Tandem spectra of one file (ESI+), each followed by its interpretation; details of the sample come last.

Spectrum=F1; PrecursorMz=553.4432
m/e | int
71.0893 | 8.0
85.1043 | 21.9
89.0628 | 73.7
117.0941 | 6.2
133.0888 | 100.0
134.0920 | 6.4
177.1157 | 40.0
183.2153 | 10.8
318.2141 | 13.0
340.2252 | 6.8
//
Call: Tentative composition C28H61N2O8+. Another ion of the same compound would help confirm this. Retention 7.4 min.

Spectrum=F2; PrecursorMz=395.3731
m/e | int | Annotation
95.0877 | 28.6 | C7H11+
105.0717 | 29.8 | C8H9+
131.0873 | 33.2 | C10H11+
133.1033 | 58.4 | C10H13+
145.1035 | 100.0 | C11H13+
147.1190 | 52.5 | C11H15+
157.1039 | 27.2 | C12H13+
159.1194 | 98.0 | C12H15+
173.1351 | 27.1 | C13H17+
395.3739 | 82.1 | precursor
//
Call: Tentative composition C29H47+. A better scan would help confirm this. Retention 7.8 min.

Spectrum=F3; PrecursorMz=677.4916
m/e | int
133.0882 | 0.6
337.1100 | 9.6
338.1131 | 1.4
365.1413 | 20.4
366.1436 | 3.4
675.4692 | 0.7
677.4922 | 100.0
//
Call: Tentative composition C34H70NaO11+. Another ion of the same compound would help confirm this. Retention 7.8 min.

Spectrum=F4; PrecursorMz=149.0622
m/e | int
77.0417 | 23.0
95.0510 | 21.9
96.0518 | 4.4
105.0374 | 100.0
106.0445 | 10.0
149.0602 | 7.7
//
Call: Formula candidates: C6H13O2S+ 0.30. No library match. Retention 7.9 min.

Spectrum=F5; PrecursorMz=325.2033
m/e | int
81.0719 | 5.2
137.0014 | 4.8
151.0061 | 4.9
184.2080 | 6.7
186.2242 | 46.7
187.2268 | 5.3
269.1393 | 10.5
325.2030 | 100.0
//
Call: Precursor loses C4H8 to 269.1393. Fragments with one fitting formula: 81.0719 C6H9+. Formula: undetermined. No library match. Retention 8.0 min.

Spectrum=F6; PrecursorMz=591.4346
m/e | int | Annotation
411.3680 | 100.0 | C29H47O+ (C6H12O6 lost)
412.3714 | 32.3 | 
413.3743 | 4.9 | 
429.3791 | 3.4 | 
589.4376 | 27.0 | 
//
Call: Tentative composition C35H59O7+. A better scan would help confirm this. Retention 8.0 min.
Structure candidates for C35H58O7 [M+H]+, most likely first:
- CCC(CCC(C)C1CCC2C3C(=O)C=C4CC(OC5OC(CO)C(O)C(O)C5O)CCC4(C)C3CCC12C)C(C)C (18%)
- other (82%)

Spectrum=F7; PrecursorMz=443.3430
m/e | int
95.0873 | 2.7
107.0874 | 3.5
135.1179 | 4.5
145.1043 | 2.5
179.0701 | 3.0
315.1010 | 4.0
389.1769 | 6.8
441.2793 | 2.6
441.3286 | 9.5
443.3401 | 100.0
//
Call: Fragments with one fitting formula: 107.0874 C8H11+, 95.0873 C7H11+. Formula: undetermined. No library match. Retention 8.0 min.

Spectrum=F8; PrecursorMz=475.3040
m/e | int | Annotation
113.0259 | 8.1 | 
251.0496 | 88.5 | 
252.0529 | 12.3 | 
307.1131 | 99.6 | C16H20O4P+ (C12H24 lost)
308.1167 | 18.4 | 
363.1764 | 100.0 | C20H28O4P+ (C8H16 lost)
364.1802 | 20.3 | 
419.2409 | 12.2 | C24H36O4P+ (C4H8 lost)
472.3418 | 11.6 | 
473.3404 | 5.6 | 
//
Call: C28H44O4P+; most likely C28H43O4P as [M+H]+. No structure assigned. Retention 8.1 min.
Structure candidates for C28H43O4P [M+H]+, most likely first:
- bis(2,4-ditert-butylphenyl) hydrogen phosphate, CC(C)(C)c1ccc(OP(=O)(O)Oc2ccc(C(C)(C)C)cc2C(C)(C)C)c(C(C)(C)C)c1 (30%)
- bis(2,6-ditert-butylphenyl) hydrogen phosphate, CC(C)(C)c1cccc(C(C)(C)C)c1OP(=O)(O)Oc1c(C(C)(C)C)cccc1C(C)(C)C (7%)
- CC(C)(C)CC(C)(C)c1ccc(OP(=O)(O)Oc2ccc(C(C)(C)CC(C)(C)C)cc2)cc1 (4%)
- bis(3,5-ditert-butylphenyl) hydrogen phosphate, CC(C)(C)c1cc(OP(=O)(O)Oc2cc(C(C)(C)C)cc(C(C)(C)C)c2)cc(C(C)(C)C)c1 (3%)
- other (56%)

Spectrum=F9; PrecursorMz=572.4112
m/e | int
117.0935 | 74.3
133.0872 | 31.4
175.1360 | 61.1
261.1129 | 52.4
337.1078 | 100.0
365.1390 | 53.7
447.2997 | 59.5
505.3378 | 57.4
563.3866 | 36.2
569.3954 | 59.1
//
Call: Fragments with one fitting formula: 117.0935 C6H13O2+. Formula: undetermined. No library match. Retention 8.2 min.

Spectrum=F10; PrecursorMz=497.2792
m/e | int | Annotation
135.1194 | 2.6 | C10H15+
269.1382 | 3.8 | 
329.0859 | 3.1 | 
385.1526 | 15.8 | C20H27NaO4P+ (C8H16 lost)
386.1561 | 2.5 | 
441.2173 | 39.6 | C24H35NaO4P+ (C4H8 lost)
442.2194 | 10.4 | 
443.2208 | 3.3 | 
495.3474 | 4.4 | 
497.2804 | 100.0 | precursor
//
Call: Tentatively bis(2,4-ditert-butylphenyl) hydrogen phosphate, CC(C)(C)c1ccc(OP(=O)(O)Oc2ccc(C(C)(C)C)cc2C(C)(C)C)c(C(C)(C)C)c1 (C28H43O4P, [M+Na]+). Class: Organic phosphoric acids and derivatives. Another ion of the same compound would help confirm this. Retention 8.2 min.

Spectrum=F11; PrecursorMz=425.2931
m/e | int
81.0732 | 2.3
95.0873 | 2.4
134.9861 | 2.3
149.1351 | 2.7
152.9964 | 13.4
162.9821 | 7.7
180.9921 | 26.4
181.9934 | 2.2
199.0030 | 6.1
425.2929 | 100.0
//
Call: Fragments with one fitting formula: 149.1351 C11H17+, 95.0873 C7H11+. Formula: undetermined. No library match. Retention 8.2 min.

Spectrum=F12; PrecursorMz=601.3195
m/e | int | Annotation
179.0701 | 13.2 | 
259.0373 | 15.5 | 
315.1008 | 39.4 | 
316.1045 | 5.1 | 
471.1823 | 10.1 | C20H33NaO9P+ (C8H18O lost)
499.2492 | 11.1 | 
501.2655 | 4.8 | 
527.2451 | 16.9 | C24H41NaO9P+ (C4H10O lost)
545.2559 | 15.5 | C24H43NaO10P+ (C4H8 lost)
601.3198 | 100.0 | precursor
//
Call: C28H51NaO10P+; most likely C28H51O10P as [M+Na]+. No structure assigned. A better scan would help confirm this. Retention 8.2 min.

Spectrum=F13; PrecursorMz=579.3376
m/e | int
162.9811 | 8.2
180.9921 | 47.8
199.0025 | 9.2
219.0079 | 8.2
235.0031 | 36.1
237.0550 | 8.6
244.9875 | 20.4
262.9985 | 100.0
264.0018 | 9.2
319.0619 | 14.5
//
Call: Tentative composition C28H52O10P+. A better scan would help confirm this. Retention 8.2 min.

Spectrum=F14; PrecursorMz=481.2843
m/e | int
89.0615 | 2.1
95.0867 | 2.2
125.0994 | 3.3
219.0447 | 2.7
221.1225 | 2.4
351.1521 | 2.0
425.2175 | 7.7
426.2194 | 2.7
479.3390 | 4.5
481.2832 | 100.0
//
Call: Tentative composition C32H37N2O2+. A better scan would help confirm this. Retention 8.3 min.

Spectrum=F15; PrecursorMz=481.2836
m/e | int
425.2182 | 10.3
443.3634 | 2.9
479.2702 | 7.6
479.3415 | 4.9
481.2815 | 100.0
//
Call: Tentative composition C32H37N2O2+. A better scan would help confirm this. Retention 8.3 min.

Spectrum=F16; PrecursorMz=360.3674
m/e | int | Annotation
91.0556 | 60.0 | C7H7+
105.0353 | 26.6 | 
163.0772 | 38.6 | 
164.0812 | 7.6 | 
268.3035 | 88.7 | C18H38N+ (C7H8 lost)
269.3050 | 7.4 | 
360.3675 | 100.0 | precursor
//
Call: [M]+ of C25H46N; a weak lead is Cetalkonium, CCCCCCCCCCCCCCCC[N+](C)(C)Cc1ccccc1 or something close to it. Retention 8.3 min.
Structure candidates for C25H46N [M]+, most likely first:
- Cetalkonium, CCCCCCCCCCCCCCCC[N+](C)(C)Cc1ccccc1 (56%)
- other (44%)

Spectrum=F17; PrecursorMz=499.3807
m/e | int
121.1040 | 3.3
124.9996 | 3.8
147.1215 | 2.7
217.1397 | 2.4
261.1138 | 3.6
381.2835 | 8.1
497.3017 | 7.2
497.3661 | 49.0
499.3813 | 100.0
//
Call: Tentative composition C32H51O4+. A better scan would help confirm this. Retention 8.4 min.

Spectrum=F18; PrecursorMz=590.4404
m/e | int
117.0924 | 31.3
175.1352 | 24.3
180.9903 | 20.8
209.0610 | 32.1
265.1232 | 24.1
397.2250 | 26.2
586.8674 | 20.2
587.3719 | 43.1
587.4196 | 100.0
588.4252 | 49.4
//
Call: Formula: undetermined. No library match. Retention 8.4 min.

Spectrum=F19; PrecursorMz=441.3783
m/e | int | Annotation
95.0885 | 62.1 | 
109.1038 | 87.5 | 
133.1041 | 100.0 | 
135.1181 | 54.9 | C10H15+
145.1029 | 58.8 | C11H13+
161.1334 | 48.7 | C12H17+
175.1505 | 63.1 | C13H19+
187.1509 | 59.2 | C14H19+
405.3560 | 71.6 | C30H45+ (2 H2O lost)
423.3657 | 72.4 | C30H47O+ (H2O lost)
//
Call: Tentative composition C30H49O2+. Retention 8.4 min.
Structure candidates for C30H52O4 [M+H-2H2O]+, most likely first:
- Protopanaxatriol, CC(C)=CCCC(C)(O)C1CCC2(C)C1C(O)CC1C3(C)CCC(O)C(C)(C)C3C(O)CC12C (12%)
- other (88%)

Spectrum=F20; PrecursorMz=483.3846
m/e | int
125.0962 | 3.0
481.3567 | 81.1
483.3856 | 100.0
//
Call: Ion formula C30H52NaO3+; adduct and structure open. A better scan would help confirm this. Retention 8.6 min.

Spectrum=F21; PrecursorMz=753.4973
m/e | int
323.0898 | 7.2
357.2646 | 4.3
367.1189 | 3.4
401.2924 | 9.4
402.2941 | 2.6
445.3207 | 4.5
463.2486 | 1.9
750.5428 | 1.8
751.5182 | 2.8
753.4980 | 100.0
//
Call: Tentative composition C36H75NaO12P+. Retention 8.7 min.
Structure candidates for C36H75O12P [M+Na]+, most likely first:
- CCCCCCCCCCOCCOCCOCCOCCOP(=O)(O)OCCOCCOCCOCCOCCCCCCCCCC (16%)
- other (84%)

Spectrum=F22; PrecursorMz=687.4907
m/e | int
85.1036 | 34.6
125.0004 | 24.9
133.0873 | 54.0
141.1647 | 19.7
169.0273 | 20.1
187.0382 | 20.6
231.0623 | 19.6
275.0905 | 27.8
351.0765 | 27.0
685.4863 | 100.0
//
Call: Tentative composition C34H71O13+. Retention 8.7 min.

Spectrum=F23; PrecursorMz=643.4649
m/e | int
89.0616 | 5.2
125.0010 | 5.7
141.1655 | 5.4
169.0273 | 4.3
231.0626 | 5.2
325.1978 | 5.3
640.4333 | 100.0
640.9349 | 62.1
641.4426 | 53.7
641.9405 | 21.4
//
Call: Fragments with one fitting formula: 141.1655 C10H21+, 89.0616 C4H9O2+. Formula: undetermined. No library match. Retention 8.7 min.

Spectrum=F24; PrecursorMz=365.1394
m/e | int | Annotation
95.0873 | 11.5 | C7H11+
105.0702 | 11.3 | C8H9+
109.1022 | 10.1 | C8H13+
131.0863 | 13.8 | C10H11+
133.1028 | 18.3 | C10H13+
145.1032 | 40.4 | C11H13+
147.1194 | 25.8 | C11H15+
157.1042 | 10.4 | 
159.1192 | 37.3 | C12H15+
365.1403 | 100.0 | precursor
//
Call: Tentative composition C22H21O5+. Retention 8.8 min.

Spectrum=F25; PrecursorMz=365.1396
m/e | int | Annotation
105.0712 | 9.8 | C8H9+
109.1041 | 10.0 | 
117.0713 | 9.6 | C9H9+
123.1203 | 9.3 | 
133.1050 | 8.5 | 
145.1041 | 28.9 | 
147.1184 | 20.0 | C11H15+
159.1188 | 21.4 | C12H15+
161.1323 | 10.7 | 
365.1401 | 100.0 | precursor
//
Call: Tentative composition C22H21O5+. Retention 8.8 min.

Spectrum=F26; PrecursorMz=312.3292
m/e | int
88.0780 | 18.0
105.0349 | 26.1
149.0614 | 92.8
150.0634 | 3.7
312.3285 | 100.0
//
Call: Ion formula C20H42NO+; adduct and structure open. A better scan would help confirm this. Retention 8.9 min.

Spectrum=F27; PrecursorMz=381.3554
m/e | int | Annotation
95.0878 | 31.7 | C7H11+
109.1033 | 33.3 | C8H13+
123.1180 | 27.0 | C9H15+
131.0867 | 40.9 | C10H11+
133.1022 | 52.1 | C10H13+
145.1018 | 100.0 | C11H13+
147.1176 | 60.3 | C11H15+
157.1037 | 33.5 | C12H13+
159.1180 | 95.6 | C12H15+
381.3537 | 79.9 | precursor
//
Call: C28H45+; most likely C28H48O2 as [M+H-2H2O]+. No structure assigned. Retention 9.0 min.

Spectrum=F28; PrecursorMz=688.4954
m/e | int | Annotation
117.0921 | 100.0 | C6H13O2+
175.1344 | 92.7 | C9H19O3+
233.1786 | 60.0 | 
331.2135 | 35.9 | C17H31O6+
389.2556 | 79.6 | C20H37O7+
447.2965 | 64.5 | C23H43O8+
505.3376 | 48.7 | C26H49O9+ (C11H21NO lost)
563.3826 | 49.5 | C29H55O10+ (C8H15N lost)
679.4670 | 39.8 | 
686.4556 | 36.0 | 
//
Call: Tentative composition C37H70NO10+. Another ion of the same compound would help confirm this. Retention 9.0 min.

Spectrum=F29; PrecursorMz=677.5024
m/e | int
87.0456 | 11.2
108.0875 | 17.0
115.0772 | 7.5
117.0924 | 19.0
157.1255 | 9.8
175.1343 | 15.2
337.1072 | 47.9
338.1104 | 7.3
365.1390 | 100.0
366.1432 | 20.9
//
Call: Tentative composition C37H70N2NaO7+. A better scan would help confirm this. Retention 9.0 min.

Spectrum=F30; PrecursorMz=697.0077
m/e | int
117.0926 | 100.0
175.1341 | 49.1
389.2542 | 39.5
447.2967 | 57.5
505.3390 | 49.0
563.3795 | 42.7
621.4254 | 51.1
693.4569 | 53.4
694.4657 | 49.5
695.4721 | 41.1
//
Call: Formula: undetermined. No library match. Retention 9.0 min.

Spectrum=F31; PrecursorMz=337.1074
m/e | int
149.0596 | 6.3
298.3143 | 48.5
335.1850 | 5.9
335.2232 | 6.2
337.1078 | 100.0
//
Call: Tentative composition C18H18NaO5+. A better scan would help confirm this. Retention 9.1 min.

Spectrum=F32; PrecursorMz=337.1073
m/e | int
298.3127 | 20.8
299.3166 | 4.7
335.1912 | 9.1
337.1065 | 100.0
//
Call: Tentative composition C18H18NaO5+. A better scan would help confirm this. Retention 9.1 min.

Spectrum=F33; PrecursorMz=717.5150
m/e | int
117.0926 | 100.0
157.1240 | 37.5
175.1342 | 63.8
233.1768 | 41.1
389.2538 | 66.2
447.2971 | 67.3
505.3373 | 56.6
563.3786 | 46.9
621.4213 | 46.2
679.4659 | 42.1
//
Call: Formula: undetermined. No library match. Retention 9.2 min.

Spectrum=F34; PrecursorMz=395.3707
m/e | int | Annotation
95.0872 | 29.6 | C7H11+
105.0711 | 24.7 | C8H9+
131.0867 | 29.5 | C10H11+
133.1024 | 45.8 | C10H13+
145.1026 | 100.0 | C11H13+
147.1184 | 49.6 | C11H15+
157.1023 | 26.7 | C12H13+
159.1185 | 90.9 | C12H15+
173.1341 | 26.0 | C13H17+
395.3707 | 76.0 | precursor
//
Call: Tentative composition C29H47+. Retention 9.2 min.
Structure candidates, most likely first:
- Ikshusterol, CCC(CCC(C)C1CCC2C3C(O)C=C4CC(O)CCC4(C)C3CCC12C)C(C)C as [M+H-2H2O]+ (19%)
- Stigmast-4-ene-3,6-diol, CCC(CCC(C)C1CCC2C3CC(O)C4=CC(O)CCC4(C)C3CCC12C)C(C)C as [M+H-2H2O]+ (4%)
- CCC(CCC(C)C1CCC2C3C=CC4=CC=CCC4(C)C3CCC12C)C(C)C as [M+H]+ (4%)
- other (73%)

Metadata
Source: Homo sapiens
MS platform: maXis
Preparation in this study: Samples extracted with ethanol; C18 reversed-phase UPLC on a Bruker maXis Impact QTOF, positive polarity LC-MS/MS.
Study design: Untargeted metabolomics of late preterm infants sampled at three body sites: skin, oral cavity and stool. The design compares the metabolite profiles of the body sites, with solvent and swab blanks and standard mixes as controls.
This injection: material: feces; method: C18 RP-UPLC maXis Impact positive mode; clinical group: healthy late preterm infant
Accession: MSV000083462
